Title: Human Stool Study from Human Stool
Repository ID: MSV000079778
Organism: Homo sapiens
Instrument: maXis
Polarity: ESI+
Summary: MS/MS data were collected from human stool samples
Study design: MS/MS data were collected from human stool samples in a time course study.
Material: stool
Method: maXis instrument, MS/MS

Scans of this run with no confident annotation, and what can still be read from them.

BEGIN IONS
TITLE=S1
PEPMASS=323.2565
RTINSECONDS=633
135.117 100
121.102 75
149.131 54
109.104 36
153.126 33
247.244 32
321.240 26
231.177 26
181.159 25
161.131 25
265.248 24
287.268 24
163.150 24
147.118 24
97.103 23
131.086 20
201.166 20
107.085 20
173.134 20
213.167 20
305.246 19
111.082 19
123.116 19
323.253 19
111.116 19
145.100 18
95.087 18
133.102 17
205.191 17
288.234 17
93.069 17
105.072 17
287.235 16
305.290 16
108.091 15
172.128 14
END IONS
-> Ion formula probably C20H35O3+.

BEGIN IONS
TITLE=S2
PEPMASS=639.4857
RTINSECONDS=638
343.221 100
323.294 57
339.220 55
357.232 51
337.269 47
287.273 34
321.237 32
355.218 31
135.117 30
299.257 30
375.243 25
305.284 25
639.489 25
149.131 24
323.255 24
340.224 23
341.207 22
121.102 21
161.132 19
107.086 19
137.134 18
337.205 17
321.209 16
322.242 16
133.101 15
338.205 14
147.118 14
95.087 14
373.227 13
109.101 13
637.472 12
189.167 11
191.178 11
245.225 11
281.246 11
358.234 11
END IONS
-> Fragments with one fitting formula: 147.118 C11H15+, 137.134 C10H17+, 135.117 C10H15+, 133.101 C10H13+, 121.102 C9H13+, 109.101 C8H13+, 107.086 C8H11+. No formula scored well. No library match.

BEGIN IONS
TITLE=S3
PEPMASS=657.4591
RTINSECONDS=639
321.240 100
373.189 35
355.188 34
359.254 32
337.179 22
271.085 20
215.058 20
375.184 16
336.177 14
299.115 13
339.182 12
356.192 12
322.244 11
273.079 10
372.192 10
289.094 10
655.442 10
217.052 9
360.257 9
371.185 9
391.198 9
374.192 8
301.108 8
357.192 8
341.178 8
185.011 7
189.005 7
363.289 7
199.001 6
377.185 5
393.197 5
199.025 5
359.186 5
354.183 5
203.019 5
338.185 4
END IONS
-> Ranked ion formulas (unconfirmed): C35H66N2O7P+ (95% of fragment height). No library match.

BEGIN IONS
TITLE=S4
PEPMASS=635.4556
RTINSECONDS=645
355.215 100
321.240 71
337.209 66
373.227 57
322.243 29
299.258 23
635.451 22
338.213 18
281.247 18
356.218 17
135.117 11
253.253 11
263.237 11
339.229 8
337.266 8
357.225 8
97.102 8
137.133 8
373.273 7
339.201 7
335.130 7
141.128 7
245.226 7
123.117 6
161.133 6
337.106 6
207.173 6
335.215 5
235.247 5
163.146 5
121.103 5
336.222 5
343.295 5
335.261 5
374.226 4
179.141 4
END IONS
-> Fragments with one fitting formula: 161.133 C12H17+, 137.133 C10H17+, 135.117 C10H15+, 123.117 C9H15+, 121.103 C9H13+, 97.102 C7H13+. No formula scored well. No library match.

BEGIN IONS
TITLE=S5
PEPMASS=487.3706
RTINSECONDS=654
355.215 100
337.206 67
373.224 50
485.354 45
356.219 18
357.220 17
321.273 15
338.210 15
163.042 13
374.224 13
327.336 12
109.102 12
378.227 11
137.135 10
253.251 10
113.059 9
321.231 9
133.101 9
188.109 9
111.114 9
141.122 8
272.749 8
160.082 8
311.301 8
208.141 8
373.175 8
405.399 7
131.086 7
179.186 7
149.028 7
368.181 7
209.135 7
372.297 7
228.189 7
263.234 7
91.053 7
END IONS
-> Fragments with one fitting formula: 133.101 C10H13+, 131.086 C10H11+, 109.102 C8H13+. No formula scored well. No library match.

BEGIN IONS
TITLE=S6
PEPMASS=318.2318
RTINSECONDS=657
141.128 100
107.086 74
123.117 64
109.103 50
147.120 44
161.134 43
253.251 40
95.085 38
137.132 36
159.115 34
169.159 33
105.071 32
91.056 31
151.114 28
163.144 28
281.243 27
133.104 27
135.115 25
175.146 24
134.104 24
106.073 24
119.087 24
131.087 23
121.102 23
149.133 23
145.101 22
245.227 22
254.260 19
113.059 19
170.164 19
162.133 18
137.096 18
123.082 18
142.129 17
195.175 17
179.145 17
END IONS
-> Fragments with one fitting formula: 123.117 C9H15+, 107.086 C8H11+, 105.071 C8H9+. No formula scored well. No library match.

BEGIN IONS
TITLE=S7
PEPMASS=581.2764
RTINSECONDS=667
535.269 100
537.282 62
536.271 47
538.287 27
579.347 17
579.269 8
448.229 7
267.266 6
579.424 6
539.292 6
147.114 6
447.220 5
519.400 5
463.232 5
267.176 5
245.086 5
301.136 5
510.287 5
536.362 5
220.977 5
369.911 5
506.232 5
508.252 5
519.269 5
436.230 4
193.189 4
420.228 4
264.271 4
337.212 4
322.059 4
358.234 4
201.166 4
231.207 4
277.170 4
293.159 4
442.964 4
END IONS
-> Likely formula C34H36N4O5 ([M+H]+, ion C34H37N4O5+).

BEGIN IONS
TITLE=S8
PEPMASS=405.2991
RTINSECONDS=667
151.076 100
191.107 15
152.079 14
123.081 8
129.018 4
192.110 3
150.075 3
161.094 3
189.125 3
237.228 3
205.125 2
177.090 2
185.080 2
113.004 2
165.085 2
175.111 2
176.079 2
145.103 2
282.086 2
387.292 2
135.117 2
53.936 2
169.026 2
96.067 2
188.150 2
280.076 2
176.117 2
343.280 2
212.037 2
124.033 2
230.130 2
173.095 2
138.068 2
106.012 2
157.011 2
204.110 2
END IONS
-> Ion formula probably C25H41O4+. This ion alone may not settle the call.
Annotated peaks: 191.107 C12H15O2+ | 151.076 C9H11O2+ | 123.081 C8H11O+

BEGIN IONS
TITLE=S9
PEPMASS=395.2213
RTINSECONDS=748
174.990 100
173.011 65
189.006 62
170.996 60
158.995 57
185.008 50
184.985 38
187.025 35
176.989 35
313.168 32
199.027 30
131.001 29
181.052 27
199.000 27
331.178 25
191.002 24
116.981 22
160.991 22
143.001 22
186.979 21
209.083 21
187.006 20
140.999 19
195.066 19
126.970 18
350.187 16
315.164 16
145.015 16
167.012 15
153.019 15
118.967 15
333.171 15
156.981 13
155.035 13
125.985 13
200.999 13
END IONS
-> Likely metal adduct ion. A better scan would help confirm this.

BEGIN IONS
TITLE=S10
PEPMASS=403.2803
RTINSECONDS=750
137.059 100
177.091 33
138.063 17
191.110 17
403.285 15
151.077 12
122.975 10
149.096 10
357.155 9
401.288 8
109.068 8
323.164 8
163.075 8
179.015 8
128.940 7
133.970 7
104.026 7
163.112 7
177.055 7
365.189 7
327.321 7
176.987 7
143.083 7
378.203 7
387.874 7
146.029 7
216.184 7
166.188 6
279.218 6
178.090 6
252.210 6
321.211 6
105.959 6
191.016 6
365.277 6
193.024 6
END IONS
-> Fragments with one fitting formula: 151.077 C9H11O2+. Ranked ion formulas (unconfirmed): C20H39N2O6+ (54% of fragment height). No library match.

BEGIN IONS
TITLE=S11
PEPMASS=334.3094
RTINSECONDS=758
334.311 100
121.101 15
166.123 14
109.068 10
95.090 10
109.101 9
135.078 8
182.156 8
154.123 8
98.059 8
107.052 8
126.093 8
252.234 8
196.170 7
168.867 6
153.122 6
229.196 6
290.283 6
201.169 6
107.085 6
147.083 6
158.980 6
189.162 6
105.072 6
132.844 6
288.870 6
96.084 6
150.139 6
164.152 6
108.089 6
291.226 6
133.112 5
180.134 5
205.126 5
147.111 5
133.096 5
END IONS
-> Ion formula probably C22H40NO+.

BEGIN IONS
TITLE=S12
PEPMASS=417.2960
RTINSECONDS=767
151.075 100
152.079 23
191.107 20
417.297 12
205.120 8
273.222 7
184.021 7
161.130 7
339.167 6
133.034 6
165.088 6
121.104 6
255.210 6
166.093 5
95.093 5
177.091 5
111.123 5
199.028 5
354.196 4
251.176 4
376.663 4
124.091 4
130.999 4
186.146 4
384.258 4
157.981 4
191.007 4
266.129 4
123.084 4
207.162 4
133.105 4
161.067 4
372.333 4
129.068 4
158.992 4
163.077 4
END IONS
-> Ranked ion formulas (unconfirmed): C21H41N2O6+ (57% of fragment height). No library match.

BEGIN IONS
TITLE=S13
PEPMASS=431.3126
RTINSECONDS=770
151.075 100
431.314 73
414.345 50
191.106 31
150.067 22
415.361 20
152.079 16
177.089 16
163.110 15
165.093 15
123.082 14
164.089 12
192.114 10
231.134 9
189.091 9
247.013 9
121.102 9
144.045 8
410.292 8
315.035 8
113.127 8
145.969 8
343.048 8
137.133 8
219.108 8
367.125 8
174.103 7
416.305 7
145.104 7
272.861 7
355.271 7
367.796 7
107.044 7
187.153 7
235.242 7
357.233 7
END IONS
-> Ion formula probably C27H43O4+. This spectrum alone may not be enough to confirm it.
Possible structures for C27H42O4 [M+H]+ (probability): 3beta-hydroxycholest-5-en-7-one-26-oate, CC(CCCC(C)C1CCC2C3C(=O)C=C4CC(O)CCC4(C)C3CCC12C)C(=O)O: 14% | other: 86%
Annotated peaks: 431.314 C27H43O4+ (precursor) | 235.242 C17H31+ loss of C10H12O4 | 192.114 C12H16O2+• | 191.106 C12H15O2+ | 189.091 C12H13O2+ | 151.075 C9H11O2+ | 150.067 C9H10O2+• | 137.133 C10H17+ | 123.082 C8H11O+ | 121.102 C9H13+

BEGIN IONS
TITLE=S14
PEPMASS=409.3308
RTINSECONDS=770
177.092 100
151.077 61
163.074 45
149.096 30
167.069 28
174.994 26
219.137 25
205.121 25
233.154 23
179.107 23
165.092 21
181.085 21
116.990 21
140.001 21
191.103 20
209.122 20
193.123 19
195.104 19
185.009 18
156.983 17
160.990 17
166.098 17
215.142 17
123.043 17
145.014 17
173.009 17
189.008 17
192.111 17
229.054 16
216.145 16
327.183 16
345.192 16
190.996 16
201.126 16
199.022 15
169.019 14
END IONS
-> Fragments with one fitting formula: 173.009 C6H5O6+, 151.077 C9H11O2+. No formula scored well. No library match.

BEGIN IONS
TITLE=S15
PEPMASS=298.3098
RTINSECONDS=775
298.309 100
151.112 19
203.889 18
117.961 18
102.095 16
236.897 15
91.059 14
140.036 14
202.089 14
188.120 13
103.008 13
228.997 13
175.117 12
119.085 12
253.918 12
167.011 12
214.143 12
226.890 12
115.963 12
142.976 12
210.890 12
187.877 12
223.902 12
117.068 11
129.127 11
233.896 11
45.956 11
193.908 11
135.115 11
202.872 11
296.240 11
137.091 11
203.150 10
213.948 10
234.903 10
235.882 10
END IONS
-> Ion formula probably C19H40NO+. Much of the strong signal is not assigned to this ion.

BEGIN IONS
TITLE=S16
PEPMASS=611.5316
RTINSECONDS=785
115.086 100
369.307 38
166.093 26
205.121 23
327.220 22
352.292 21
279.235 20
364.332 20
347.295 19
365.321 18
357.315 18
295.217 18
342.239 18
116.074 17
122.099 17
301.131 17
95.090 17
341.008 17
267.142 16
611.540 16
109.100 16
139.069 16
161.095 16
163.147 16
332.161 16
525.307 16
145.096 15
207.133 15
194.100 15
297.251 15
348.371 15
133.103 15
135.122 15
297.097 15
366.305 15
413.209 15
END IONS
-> Ion formula probably C36H71N2O5+. A better scan would help confirm this.
